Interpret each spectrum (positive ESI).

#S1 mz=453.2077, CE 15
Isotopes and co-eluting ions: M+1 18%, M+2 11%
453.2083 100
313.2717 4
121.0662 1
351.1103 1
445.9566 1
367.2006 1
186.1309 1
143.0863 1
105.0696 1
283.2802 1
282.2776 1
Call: By mass alone: 143.0863 C11H11+, 121.0662 C8H9O+, 105.0696 C8H9+. No formula scored well. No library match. RT = 1.9 min

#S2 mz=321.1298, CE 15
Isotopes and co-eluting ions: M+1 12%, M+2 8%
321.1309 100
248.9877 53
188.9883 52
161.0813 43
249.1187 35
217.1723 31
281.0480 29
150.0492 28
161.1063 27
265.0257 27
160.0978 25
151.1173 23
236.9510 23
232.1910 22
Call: By mass alone: 160.0978 C7H14NO3+. No formula scored well. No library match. RT = 2.0 min

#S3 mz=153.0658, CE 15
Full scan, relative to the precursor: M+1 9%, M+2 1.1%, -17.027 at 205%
136.0397 100 C7H6NO2+ (NH3 lost)
108.0449 38 C6H6NO+ (CH3NO lost)
110.0593 14 C6H8NO+ (HNCO lost)
137.0444 13
121.0427 6
151.0542 5
109.0453 4
123.9300 3
135.0549 3
141.0714 3
136.0756 3
153.0647 2 C7H9N2O2+ precursor
Call: [M+H]+ of C7H8N2O2, probably N1-Methyl-2-pyridone-5-carboxamide, Cn1cc(C(N)=O)ccc1=O. Confidence 0.84. RT = 2.2 min.
Possible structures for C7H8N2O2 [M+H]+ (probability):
N1-Methyl-2-pyridone-5-carboxamide, Cn1cc(C(N)=O)ccc1=O (0.84)
none of these (0.16)

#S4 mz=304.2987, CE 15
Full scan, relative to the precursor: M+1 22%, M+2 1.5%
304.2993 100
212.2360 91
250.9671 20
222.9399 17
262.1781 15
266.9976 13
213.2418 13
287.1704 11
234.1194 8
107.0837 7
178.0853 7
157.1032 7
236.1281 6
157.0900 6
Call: Best ion formula, uncertain: C21H38N+. RT = 2.3 min

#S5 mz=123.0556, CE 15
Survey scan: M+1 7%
123.0563 100 C6H7N2O+ precursor
106.0518 17 C6H6N2+•
109.0531 11
106.0288 7 C6H4NO+ (NH3 lost)
100.9331 6
100.9445 5
Call: Ion C6H7N2O+, likely [M+H]+ of C6H6N2O; structure open. This scan alone may not settle the call. Confidence 0.79. RT = 2.5 min

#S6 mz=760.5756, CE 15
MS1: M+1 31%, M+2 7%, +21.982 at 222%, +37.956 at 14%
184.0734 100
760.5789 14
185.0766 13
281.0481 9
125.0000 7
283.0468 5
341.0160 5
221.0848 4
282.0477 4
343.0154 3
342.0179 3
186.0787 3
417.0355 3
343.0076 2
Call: Probably PC 34:2, C42H80NO8P, as [M+H]+. The selected precursor is its M+2 isotope peak. Confidence 0.87. RT = 2.6 min

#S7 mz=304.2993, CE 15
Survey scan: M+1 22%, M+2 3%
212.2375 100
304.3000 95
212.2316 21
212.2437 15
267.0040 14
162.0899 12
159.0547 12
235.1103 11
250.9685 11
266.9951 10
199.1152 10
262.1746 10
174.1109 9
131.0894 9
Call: Tentatively Benzododecinium, CCCCCCCCCCCC[N+](C)(C)Cc1ccccc1 or a related isomer (C21H38N, [M]+). RT = 2.7 min

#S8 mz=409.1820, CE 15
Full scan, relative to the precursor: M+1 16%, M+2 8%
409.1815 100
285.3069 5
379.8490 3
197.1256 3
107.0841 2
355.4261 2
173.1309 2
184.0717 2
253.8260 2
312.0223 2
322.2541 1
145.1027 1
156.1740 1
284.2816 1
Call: By mass alone: 156.1740 C10H22N+. No formula scored well. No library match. RT = 2.7 min

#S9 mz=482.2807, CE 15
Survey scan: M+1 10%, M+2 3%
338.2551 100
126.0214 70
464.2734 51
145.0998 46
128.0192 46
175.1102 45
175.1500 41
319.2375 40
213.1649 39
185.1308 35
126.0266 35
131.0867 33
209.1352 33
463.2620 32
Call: Neutral losses: H2O to 464.2734. By mass alone: 131.0867 C10H11+. No formula scored well. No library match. RT = 2.9 min

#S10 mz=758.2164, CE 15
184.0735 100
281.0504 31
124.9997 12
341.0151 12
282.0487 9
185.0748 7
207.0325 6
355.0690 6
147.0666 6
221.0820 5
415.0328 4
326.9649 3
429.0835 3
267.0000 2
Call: Likely siloxane background ion. This scan alone may not settle the call. Confidence 0.93. The spectrum may be mixed. RT = 3.0 min

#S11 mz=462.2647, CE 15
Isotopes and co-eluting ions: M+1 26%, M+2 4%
337.2505 100
462.2648 95 C26H40NO4S+ precursor
126.0223 75 C2H8NO3S+
319.2400 50
209.1318 41 C16H17+
105.0702 34 C8H9+
159.1177 33 C12H15+
213.1643 31 C16H21+
145.1009 29 C11H13+
338.2538 28
157.1008 28 C12H13+
199.1473 27 C15H19+
208.0628 27 C7H14NO4S+
227.1432 25 C16H19O+
Call: Best ion formula, uncertain: C26H40NO4S+. Confidence 0.80. RT = 3.1 min

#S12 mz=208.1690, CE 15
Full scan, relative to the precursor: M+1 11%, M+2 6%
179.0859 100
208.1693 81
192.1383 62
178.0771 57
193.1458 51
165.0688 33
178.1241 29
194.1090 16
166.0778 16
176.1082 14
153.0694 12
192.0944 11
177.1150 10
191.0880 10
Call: Ion C13H22NO+, likely [M+H]+ of C13H21NO; structure open. Some main peaks are unassigned, so the spectrum may be mixed. RT = 3.1 min

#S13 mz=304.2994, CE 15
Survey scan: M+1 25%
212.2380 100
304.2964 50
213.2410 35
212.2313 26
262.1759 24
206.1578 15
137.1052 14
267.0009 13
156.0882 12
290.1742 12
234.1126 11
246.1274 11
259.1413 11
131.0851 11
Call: Tentatively Benzododecinium, CCCCCCCCCCCC[N+](C)(C)Cc1ccccc1 or a related isomer (C21H38N, [M]+). Some main peaks are unassigned, so the spectrum may be mixed. RT = 3.3 min

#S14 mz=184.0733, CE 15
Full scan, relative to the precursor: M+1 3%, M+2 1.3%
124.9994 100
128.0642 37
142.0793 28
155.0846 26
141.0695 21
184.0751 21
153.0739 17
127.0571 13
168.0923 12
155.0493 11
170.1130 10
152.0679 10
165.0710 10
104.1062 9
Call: Best ion formula, uncertain: C5H15NO4P+. May be an in-source fragment. Some main peaks are unassigned, so the spectrum may be mixed. RT = 3.3 min

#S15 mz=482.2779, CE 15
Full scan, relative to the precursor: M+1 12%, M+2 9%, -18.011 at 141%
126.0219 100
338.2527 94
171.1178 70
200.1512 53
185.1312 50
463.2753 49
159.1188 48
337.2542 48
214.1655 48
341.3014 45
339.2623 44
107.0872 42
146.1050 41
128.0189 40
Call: By mass alone: 171.1178 C13H15+. No formula scored well. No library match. RT = 3.4 min

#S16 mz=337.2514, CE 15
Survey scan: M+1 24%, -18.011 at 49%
337.2500 100 C24H33O+ precursor
209.1331 75 C16H17+
143.0867 44 C11H11+
183.1172 44 C14H15+
319.2423 33 C24H31+ (H2O lost)
211.1488 29 C16H19+
185.1313 25
193.0993 23
251.1753 20
145.1037 19
227.1460 19
210.1342 19
155.0855 17 C12H11+
141.0677 17
Call: Best ion formula, uncertain: C24H33O+. This scan alone may not settle the call. Confidence 0.82. RT = 3.5 min

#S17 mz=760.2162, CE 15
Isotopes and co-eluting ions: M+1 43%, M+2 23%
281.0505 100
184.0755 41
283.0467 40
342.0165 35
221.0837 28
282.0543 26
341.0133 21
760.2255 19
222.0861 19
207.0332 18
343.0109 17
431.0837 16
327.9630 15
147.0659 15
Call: Likely siloxane background ion. Confidence 0.95. RT = 3.9 min

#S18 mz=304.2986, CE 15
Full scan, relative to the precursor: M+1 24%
212.2363 100 C14H30N+ (C7H8 lost)
304.2979 62 C21H38N+ precursor
213.2400 16
272.1616 15
202.8756 12
250.9646 9
262.1840 9
126.0212 8
184.1248 7
191.0814 7
194.1068 7
266.9983 7
181.0889 6
251.9746 6
Call: Tentatively Benzododecinium, CCCCCCCCCCCC[N+](C)(C)Cc1ccccc1 or a related isomer (C21H38N, [M]+). Confidence 0.58. RT = 3.9 min.
Possible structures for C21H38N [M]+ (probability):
Benzododecinium, CCCCCCCCCCCC[N+](C)(C)Cc1ccccc1 (0.58)
none of these (0.42)

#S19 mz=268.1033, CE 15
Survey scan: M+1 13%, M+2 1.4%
136.0621 100 C5H6N5+
119.0355 12 C5H3N4+
137.0654 10
Call: Tentatively Adenosine, Nc1ncnc2c1ncn2C1OC(CO)C(O)C1O (C10H13N5O4, [M+H]+). Confidence 0.56. RT = 3.9 min.
Possible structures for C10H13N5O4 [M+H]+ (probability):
Adenosine, Nc1ncnc2c1ncn2C1OC(CO)C(O)C1O (0.56)
none of these (0.44)

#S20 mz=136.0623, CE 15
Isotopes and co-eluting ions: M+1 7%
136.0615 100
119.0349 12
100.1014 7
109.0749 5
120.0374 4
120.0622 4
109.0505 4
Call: The ion is C5H6N5+. This scan alone may not settle the call. RT = 4.0 min

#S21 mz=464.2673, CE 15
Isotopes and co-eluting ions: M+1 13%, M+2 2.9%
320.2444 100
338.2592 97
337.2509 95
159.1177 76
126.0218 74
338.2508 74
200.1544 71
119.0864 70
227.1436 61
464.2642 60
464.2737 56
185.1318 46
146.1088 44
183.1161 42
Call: By mass alone: 159.1177 C12H15+, 119.0864 C9H11+. No formula scored well. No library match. RT = 4.1 min

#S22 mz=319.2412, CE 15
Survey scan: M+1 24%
319.2408 100 C24H31+ precursor
209.1323 62 C16H17+
179.0859 52 C14H11+
210.1354 25
165.0694 23 C13H9+
193.1022 20 C15H13+
263.1762 15
178.0785 15 C14H10+•
194.1095 15 C15H14+•
221.1331 13 C17H17+ (C7H14 lost)
167.0866 13 C13H11+
281.0524 13
180.0909 12
207.1175 12 C16H15+
Call: Best ion formula, uncertain: C24H31+. Another ion of the same compound would help confirm this. Confidence 0.81. RT = 4.2 min

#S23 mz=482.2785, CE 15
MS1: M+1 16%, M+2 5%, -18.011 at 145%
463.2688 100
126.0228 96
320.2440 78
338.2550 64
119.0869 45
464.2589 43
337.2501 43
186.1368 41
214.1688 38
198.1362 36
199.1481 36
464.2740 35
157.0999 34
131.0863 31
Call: By mass alone: 131.0863 C10H11+, 119.0869 C9H11+. No formula scored well. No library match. RT = 4.2 min

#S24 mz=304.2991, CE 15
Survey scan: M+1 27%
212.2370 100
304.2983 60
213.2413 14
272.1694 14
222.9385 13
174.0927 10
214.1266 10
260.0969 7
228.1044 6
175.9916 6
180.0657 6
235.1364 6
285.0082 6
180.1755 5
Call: Formula candidates: C21H38N+ (score 0.14, explains 20%). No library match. RT = 4.2 min

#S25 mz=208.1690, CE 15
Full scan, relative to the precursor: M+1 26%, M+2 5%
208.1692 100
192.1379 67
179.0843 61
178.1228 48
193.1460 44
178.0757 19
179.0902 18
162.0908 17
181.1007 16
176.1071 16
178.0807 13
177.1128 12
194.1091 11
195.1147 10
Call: Ion C13H22NO+, likely [M+H]+ of C13H21NO; structure open. RT = 4.8 min

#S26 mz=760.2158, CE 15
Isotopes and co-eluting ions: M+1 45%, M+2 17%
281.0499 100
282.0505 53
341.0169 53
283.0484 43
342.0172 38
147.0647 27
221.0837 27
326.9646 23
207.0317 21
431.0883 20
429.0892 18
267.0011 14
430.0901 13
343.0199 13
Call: Likely siloxane background ion. Confidence 0.95. RT = 4.8 min

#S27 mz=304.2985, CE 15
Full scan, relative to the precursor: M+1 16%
212.2363 100 C14H30N+ (C7H8 lost)
304.2980 67 C21H38N+ precursor
250.9709 19
267.0009 13
290.1756 10
213.2383 9
204.0991 9
175.0972 8
138.0913 8
287.0960 8
202.9994 7
147.1181 7 C11H15+
228.1404 7
163.1237 7
Call: Tentatively Benzododecinium, CCCCCCCCCCCC[N+](C)(C)Cc1ccccc1 or a related isomer (C21H38N, [M]+). Confidence 0.58. RT = 4.8 min.
Possible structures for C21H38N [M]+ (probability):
Benzododecinium, CCCCCCCCCCCC[N+](C)(C)Cc1ccccc1 (0.58)
none of these (0.42)

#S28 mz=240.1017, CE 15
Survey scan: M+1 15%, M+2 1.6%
240.1015 100 C15H14NO2+ precursor
196.1118 12 C14H14N+ (CO2 lost)
157.0648 11 C11H9O+ (C4H5NO lost)
212.0692 9
115.0544 9 C9H7+
212.1077 9 C14H14NO+ (CO lost)
167.0725 7 C12H9N+•
194.0957 5 C14H12N+ (CH2O2 lost)
141.0694 4 C11H9+ (C4H5NO2 lost)
166.0657 4 C12H8N+ (C3H6O2 lost)
165.0701 3 C13H9+ (C2H5NO2 lost)
152.0620 3 C12H8+•
127.0541 3 C10H7+
168.0812 3 C12H10N+ (C3H4O2 lost)
Call: Best ion formula, uncertain: C15H14NO2+. Confidence 0.77. RT = 4.9 min

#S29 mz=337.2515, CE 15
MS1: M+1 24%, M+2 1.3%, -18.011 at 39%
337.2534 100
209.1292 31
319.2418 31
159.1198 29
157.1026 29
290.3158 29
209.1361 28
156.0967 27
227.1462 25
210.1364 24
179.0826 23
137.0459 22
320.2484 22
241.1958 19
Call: Best ion formula, uncertain: C24H33O+. Another ion of the same compound would help confirm this. Some main peaks are unassigned, so the spectrum may be mixed. RT = 5.0 min

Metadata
Acquired on: Waters SYNAPT G2-S
